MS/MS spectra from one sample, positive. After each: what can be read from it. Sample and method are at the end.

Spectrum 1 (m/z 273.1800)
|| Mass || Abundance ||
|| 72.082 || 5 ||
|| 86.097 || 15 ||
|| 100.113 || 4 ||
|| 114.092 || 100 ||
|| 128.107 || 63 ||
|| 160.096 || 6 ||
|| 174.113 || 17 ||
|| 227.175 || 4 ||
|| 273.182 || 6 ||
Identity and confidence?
Low-mass fragments fit 114.092 C6H12NO+, 86.097 C5H12N+. RT 16.3 min.

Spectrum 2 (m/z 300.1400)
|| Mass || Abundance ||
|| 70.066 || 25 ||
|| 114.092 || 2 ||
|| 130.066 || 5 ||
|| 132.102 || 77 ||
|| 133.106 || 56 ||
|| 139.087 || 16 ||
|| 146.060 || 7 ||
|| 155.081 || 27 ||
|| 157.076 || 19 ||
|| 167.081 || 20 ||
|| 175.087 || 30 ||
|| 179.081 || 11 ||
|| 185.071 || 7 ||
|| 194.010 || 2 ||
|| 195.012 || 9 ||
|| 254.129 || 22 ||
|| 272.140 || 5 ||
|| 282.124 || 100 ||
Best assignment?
Low-mass fragments fit 130.066 C9H8N+, 70.066 C4H8N+. RT 15.4 min.

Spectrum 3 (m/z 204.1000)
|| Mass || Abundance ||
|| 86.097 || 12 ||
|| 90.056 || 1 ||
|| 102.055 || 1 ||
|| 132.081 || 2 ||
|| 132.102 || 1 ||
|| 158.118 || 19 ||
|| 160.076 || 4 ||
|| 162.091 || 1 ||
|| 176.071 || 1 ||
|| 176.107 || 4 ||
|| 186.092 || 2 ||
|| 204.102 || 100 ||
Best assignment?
Low-mass fragments fit 132.081 C9H10N+, 86.097 C5H12N+. RT 16.3 min.

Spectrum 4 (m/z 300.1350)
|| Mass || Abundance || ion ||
|| 70.066 || 26 || C4H8N+ ||
|| 113.072 || 3 ||  ||
|| 120.081 || 3 ||  ||
|| 130.065 || 4 || C9H8N+ ||
|| 132.102 || 3 ||  ||
|| 139.087 || 16 || C7H11N2O+ ||
|| 146.060 || 6 || C9H8NO+ ||
|| 150.079 || 4 ||  ||
|| 155.082 || 28 || C7H11N2O2+ ||
|| 157.076 || 19 || C10H9N2+ ||
|| 158.060 || 4 || C10H8NO+ ||
|| 167.082 || 24 || C8H11N2O2+ ||
|| 175.087 || 34 || C10H11N2O+ ||
|| 179.082 || 12 || C9H11N2O2+ ||
|| 185.071 || 10 || C11H9N2O+ ||
|| 254.129 || 25 || C15H16N3O+ ||
|| 282.124 || 100 || C16H16N3O2+ ||
|| 300.134 || 39 || precursor ||
Identity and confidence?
[M+H]+ of C16H17N3O3; a weak lead is O=C1C2CC3(O)c4ccccc4NC3N2C(=O)C2CCCN12 or something close to it. RT 15.8 min.
Candidates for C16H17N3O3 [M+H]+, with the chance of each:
O=C1C2CC3(O)c4ccccc4NC3N2C(=O)C2CCCN12 0.44
something else 0.56

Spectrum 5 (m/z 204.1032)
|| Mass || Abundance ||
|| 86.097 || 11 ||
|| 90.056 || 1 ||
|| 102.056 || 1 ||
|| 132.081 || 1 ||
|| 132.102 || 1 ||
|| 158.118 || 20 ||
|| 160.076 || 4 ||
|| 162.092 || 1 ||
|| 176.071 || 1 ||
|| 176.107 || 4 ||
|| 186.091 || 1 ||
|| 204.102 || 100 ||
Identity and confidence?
Best ion formula, uncertain: C12H14NO2+. RT 16.2 min.

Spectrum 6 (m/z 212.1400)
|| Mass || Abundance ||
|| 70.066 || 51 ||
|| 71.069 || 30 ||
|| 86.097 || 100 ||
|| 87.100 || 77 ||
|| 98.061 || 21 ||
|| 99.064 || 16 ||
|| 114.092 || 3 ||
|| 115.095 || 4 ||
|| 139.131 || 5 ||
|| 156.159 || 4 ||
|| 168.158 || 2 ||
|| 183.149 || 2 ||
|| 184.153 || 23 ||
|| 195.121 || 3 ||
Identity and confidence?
Low-mass fragments fit 98.061 C5H8NO+, 86.097 C5H12N+, 70.066 C4H8N+. RT 16.1 min.

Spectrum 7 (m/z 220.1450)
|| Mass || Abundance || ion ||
|| 86.061 || 3 ||  ||
|| 110.061 || 3 ||  ||
|| 120.081 || 3 ||  ||
|| 135.092 || 100 || C8H11N2+ ||
|| 174.004 || 24 ||  ||
|| 178.086 || 4 ||  ||
|| 202.086 || 3 ||  ||
|| 220.145 || 76 || precursor ||
What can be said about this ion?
Best ion formula, uncertain: C12H18N3O+. RT 16.2 min.

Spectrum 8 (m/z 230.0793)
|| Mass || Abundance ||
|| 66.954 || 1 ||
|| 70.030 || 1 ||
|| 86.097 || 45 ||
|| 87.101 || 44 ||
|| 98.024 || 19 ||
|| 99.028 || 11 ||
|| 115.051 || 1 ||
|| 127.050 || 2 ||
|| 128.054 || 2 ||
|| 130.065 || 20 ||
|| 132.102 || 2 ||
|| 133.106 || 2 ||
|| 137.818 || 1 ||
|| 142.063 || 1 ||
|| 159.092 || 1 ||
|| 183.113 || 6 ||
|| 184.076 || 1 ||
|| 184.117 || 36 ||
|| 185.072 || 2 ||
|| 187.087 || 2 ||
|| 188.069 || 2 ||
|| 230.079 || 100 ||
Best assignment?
Best ion formula, uncertain: C11H13NNaO3+. RT 16.0 min.

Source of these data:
Organism or sample type: Streptomyces coelicolor
Instrument: Diones UltiMate 3000
Preparation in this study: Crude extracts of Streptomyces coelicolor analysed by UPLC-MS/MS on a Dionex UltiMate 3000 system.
Project: Streptomyces data August 2019
Repository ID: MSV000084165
